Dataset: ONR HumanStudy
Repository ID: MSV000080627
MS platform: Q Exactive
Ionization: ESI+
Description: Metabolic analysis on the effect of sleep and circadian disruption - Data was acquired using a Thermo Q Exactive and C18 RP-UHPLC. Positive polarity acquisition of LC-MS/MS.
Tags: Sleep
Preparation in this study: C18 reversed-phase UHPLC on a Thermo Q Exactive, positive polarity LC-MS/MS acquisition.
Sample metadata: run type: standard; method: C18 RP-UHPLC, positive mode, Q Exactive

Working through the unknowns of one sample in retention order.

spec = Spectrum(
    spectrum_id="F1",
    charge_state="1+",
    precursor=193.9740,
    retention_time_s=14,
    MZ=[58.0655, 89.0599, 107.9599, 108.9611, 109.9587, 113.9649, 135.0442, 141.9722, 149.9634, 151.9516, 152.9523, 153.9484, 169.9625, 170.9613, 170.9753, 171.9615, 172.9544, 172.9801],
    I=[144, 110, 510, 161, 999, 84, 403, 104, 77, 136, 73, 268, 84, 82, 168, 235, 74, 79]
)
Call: Likely inorganic or metal-containing ion. Confidence 0.80.

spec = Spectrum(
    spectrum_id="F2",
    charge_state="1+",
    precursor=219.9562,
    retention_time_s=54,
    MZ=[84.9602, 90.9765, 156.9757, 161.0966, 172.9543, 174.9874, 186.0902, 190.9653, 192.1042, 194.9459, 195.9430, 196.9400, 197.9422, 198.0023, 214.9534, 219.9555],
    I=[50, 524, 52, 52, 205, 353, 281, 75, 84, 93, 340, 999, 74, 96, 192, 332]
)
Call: Likely inorganic or metal-containing ion. Confidence 0.80.

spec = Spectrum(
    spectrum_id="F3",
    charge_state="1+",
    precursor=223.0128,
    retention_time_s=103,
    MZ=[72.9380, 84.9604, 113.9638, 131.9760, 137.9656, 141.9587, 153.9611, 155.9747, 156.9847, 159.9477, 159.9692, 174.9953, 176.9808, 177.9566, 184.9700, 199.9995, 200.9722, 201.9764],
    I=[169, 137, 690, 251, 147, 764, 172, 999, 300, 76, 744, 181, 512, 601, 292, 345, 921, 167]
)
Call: Likely inorganic or metal-containing ion. Confidence 0.80.

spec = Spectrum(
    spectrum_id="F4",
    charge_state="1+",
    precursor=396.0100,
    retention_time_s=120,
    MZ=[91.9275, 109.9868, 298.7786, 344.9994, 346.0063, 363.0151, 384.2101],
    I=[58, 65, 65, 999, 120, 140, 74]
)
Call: Tentative formulas, best first: C18H10N3O4S2+ (score 0.12, explains 72%).

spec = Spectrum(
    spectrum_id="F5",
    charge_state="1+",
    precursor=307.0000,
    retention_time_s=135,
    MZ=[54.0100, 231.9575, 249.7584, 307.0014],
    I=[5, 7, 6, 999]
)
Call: [M+Na]+ of C10H9ClN4O2S, probably Sulfachloropyridazine, Nc1ccc(S(=O)(=O)Nc2ccc(Cl)nn2)cc1. Another ion of the same compound would help confirm this. Confidence 0.71.

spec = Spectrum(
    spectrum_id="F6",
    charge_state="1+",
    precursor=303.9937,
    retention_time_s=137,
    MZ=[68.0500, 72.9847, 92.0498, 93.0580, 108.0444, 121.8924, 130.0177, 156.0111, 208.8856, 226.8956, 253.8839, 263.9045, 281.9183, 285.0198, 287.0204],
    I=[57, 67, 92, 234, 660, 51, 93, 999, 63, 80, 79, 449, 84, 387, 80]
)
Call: Unknown.

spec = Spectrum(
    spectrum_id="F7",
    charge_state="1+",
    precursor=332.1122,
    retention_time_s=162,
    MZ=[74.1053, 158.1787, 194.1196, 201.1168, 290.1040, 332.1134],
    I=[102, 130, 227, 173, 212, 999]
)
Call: Ion formula C17H18NO6+; adduct and structure open. A better scan would help confirm this.

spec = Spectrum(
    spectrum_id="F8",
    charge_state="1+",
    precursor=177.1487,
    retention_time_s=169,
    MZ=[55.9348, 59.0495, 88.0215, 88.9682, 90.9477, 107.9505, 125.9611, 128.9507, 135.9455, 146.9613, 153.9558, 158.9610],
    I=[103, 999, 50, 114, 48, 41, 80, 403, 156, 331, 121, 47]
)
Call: Ion formula probably C9H21O3+. Some main peaks are unassigned, so the spectrum may be mixed.

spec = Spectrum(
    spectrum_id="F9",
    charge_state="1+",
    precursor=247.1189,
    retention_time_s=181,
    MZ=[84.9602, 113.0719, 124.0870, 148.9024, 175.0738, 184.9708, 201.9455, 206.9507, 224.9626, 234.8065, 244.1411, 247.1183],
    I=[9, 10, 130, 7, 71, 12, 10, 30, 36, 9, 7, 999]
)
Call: Tentative formulas, best first: C12H15N4O2+ (score 0.15, explains 38%).

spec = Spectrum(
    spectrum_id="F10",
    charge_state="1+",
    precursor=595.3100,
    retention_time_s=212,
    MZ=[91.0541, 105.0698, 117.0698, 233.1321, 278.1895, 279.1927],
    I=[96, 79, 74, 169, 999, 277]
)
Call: Not annotated.

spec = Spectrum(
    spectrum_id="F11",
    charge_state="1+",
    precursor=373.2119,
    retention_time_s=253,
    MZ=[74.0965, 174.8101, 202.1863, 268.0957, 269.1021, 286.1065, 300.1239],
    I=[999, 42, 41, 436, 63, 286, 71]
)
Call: Tentative formulas, best first: C21H29N2O4+ (score 0.37, explains 54%).

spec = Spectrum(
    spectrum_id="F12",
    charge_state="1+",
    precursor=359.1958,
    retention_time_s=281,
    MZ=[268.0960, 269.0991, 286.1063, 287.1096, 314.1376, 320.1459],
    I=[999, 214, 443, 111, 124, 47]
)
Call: Ion formula probably C20H27N2O4+. Some main peaks are unassigned, so the spectrum may be mixed.

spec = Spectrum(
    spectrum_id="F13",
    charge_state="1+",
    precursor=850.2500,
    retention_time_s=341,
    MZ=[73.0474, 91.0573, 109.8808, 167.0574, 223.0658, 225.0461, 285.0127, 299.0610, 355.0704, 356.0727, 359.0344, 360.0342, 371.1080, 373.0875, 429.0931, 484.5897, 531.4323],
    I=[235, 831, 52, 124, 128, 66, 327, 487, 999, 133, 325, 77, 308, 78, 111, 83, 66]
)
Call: Likely siloxane background ion. Confidence 0.95.

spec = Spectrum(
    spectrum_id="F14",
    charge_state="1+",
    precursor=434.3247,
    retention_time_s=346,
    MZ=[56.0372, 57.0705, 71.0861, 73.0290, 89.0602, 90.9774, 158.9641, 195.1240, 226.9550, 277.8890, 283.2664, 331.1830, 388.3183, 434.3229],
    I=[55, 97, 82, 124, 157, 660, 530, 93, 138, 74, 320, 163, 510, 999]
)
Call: Precursor loses CH2O2 to 388.3183.

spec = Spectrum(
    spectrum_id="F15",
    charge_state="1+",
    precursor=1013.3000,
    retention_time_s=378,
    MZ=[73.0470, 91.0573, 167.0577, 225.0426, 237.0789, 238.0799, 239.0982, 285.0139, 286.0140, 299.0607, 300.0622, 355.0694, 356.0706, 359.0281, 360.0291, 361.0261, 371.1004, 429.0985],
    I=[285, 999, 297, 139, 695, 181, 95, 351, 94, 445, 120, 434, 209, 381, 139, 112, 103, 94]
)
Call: Likely siloxane background ion. Confidence 0.95.

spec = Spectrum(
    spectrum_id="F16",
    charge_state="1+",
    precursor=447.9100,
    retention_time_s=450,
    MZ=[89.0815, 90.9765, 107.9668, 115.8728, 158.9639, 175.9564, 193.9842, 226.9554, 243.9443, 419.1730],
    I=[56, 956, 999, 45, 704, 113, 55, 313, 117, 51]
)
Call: Likely inorganic or metal-containing ion. Confidence 0.80.

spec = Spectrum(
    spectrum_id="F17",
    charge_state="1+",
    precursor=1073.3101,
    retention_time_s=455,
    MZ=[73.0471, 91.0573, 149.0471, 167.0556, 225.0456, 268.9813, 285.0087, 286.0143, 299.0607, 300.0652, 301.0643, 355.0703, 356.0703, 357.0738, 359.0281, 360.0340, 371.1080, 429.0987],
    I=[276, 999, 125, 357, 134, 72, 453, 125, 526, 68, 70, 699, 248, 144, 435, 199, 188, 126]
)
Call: Likely siloxane background ion. Confidence 0.95.

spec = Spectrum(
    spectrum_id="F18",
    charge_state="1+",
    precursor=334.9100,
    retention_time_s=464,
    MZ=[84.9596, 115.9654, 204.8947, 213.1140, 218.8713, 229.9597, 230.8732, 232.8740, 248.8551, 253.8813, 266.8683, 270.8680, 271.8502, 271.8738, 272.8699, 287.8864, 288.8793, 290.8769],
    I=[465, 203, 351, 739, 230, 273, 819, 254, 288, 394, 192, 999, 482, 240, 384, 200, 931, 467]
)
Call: Likely inorganic or metal-containing ion. Confidence 0.80.
